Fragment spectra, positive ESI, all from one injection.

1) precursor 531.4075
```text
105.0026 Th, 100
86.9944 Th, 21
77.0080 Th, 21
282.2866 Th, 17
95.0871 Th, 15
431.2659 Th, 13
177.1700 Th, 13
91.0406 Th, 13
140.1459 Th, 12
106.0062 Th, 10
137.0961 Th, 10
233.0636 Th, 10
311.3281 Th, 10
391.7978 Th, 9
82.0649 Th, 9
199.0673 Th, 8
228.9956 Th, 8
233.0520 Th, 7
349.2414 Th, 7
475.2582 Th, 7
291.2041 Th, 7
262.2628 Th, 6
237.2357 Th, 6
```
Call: Best ion formula, uncertain: C30H59O5S+. This scan alone may not settle the call. Some main peaks are unassigned, so the spectrum may be mixed. RT 5.6 min.

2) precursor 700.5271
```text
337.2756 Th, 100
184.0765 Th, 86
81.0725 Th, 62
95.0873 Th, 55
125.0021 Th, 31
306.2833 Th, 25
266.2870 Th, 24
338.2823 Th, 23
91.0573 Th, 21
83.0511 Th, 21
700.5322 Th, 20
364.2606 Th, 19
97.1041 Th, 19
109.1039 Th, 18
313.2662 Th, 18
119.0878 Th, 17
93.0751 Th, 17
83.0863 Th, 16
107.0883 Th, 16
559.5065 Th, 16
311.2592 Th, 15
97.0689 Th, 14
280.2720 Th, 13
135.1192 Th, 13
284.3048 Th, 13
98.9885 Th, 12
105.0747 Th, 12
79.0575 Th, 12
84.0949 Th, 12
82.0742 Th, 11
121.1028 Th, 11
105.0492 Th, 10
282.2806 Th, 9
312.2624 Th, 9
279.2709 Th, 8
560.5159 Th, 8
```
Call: The ion is C39H75NO7P+. Some main peaks are unassigned, so the spectrum may be mixed. RT 5.6 min.

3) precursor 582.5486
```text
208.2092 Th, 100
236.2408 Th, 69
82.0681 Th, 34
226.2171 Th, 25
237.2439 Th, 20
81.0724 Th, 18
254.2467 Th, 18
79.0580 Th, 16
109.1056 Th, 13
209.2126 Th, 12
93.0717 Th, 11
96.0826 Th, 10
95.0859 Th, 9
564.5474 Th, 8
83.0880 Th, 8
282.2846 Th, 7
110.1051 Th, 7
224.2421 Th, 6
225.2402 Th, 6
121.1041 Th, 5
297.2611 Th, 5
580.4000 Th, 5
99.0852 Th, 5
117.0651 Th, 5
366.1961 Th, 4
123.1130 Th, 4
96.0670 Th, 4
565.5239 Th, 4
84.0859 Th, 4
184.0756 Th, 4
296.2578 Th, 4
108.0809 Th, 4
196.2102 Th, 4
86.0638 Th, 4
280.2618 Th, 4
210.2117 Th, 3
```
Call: Best ion formula, uncertain: C36H72NO4+. Some main peaks are unassigned, so the spectrum may be mixed. RT 5.7 min.

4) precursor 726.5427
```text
184.0754 Th, 100 "C12H10NO+"
81.0740 Th, 47
337.2738 Th, 43 "C21H37O3+"
339.2937 Th, 36 "C24H37N+•"
95.0880 Th, 36
83.0883 Th, 31
109.1044 Th, 23
79.0583 Th, 22
125.0018 Th, 21
86.0989 Th, 20
361.2704 Th, 16
91.0580 Th, 14
107.0870 Th, 14
121.1008 Th, 12 "C9H13+"
81.0366 Th, 12
340.2995 Th, 10
388.2576 Th, 9
726.5436 Th, 8 "C41H77NO7P+ precursor"
97.1028 Th, 8
135.1192 Th, 8
330.2785 Th, 8 "C22H36NO+"
589.5221 Th, 7 "C38H69O4+"
123.1211 Th, 7
98.9871 Th, 7
364.2645 Th, 7
203.1828 Th, 7
119.0889 Th, 6
95.0512 Th, 6
108.0921 Th, 6
585.5352 Th, 6 "C36H74O3P+"
93.0742 Th, 6
155.0132 Th, 6
131.0870 Th, 6
308.2911 Th, 5
105.0714 Th, 5
389.2663 Th, 5
```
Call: Best ion formula, uncertain: C41H77NO7P+. Likely class: Glycerophospholipids. (p = 0.80). RT 5.8 min.

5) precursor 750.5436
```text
184.0756 Th, 100 "C12H10NO+"
125.0032 Th, 29
86.0996 Th, 26
81.0721 Th, 17
361.2745 Th, 14 "C23H37O3+"
119.0882 Th, 14
91.0574 Th, 11
93.0728 Th, 11
185.0818 Th, 11
95.0895 Th, 7
105.0730 Th, 7
109.1088 Th, 6
143.0127 Th, 5
364.2661 Th, 5 "C25H34NO+"
83.0890 Th, 5
107.0869 Th, 5 "C8H11+"
385.2780 Th, 4
157.1013 Th, 4 "C12H13+"
748.5283 Th, 4
97.0674 Th, 4
386.2799 Th, 4
131.0886 Th, 4
133.1088 Th, 4
82.0753 Th, 3
390.2737 Th, 3
117.0920 Th, 3
104.1112 Th, 3
392.2952 Th, 3
365.2588 Th, 3
746.5809 Th, 3
750.5464 Th, 3 "C43H77NO7P+ precursor"
123.1196 Th, 3
173.1328 Th, 3
387.2807 Th, 3
87.0985 Th, 2
134.1087 Th, 2
```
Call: Best ion formula, uncertain: C43H77NO7P+. RT 5.9 min.

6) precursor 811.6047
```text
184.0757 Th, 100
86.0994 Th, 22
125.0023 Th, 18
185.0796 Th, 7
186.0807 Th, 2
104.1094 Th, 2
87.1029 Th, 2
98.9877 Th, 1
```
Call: Probably PC 38:4, C46H84NO8P, as [M+H]+. What was isolated is the M+1 isotope of that ion. (p = 0.78). RT 5.9 min.

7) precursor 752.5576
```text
184.0759 Th, 100 "C12H10NO+"
125.0025 Th, 29
389.3059 Th, 28 "C25H41O3+"
86.1001 Th, 28
81.0737 Th, 13
93.0736 Th, 11
95.0880 Th, 11
79.0571 Th, 11
266.2853 Th, 6 "C18H36N+"
146.9850 Th, 6 "C4H4O4P+"
364.2645 Th, 6 "C25H34NO+"
105.0727 Th, 5
121.1033 Th, 5
390.3091 Th, 5
97.0702 Th, 5
752.5645 Th, 5 "C43H79NO7P+ precursor"
185.0799 Th, 4
91.0578 Th, 4
107.0881 Th, 4
131.0877 Th, 3
104.1079 Th, 3
119.0904 Th, 3
98.9864 Th, 3
697.4857 Th, 3
135.1204 Th, 3
133.1033 Th, 3
143.0112 Th, 3
279.2676 Th, 3
97.1042 Th, 3
358.3057 Th, 3
387.2877 Th, 3
105.0452 Th, 3
145.1041 Th, 2
611.5428 Th, 2
77.0411 Th, 2
117.0717 Th, 2
```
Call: Best ion formula, uncertain: C43H79NO7P+. RT 6.1 min.

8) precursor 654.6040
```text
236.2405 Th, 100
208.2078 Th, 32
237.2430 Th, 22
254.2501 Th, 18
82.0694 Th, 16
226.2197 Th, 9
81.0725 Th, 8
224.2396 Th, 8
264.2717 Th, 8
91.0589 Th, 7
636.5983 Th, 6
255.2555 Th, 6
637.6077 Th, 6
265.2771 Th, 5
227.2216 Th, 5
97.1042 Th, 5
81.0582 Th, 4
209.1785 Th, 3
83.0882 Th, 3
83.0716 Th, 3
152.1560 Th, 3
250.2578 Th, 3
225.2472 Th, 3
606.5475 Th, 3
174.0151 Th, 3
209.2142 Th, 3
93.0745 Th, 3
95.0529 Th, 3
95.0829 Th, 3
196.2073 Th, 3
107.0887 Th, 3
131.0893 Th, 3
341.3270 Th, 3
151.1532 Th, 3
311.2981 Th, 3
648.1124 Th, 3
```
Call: Best ion formula, uncertain: C40H80NO5+. Some main peaks are unassigned, so the spectrum may be mixed. RT 6.1 min.

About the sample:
Source: Mus musculus
Acquired on: maXis
Study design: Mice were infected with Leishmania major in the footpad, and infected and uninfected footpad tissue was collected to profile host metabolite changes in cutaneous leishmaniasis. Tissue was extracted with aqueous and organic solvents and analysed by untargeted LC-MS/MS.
Material: ear tissue
Project: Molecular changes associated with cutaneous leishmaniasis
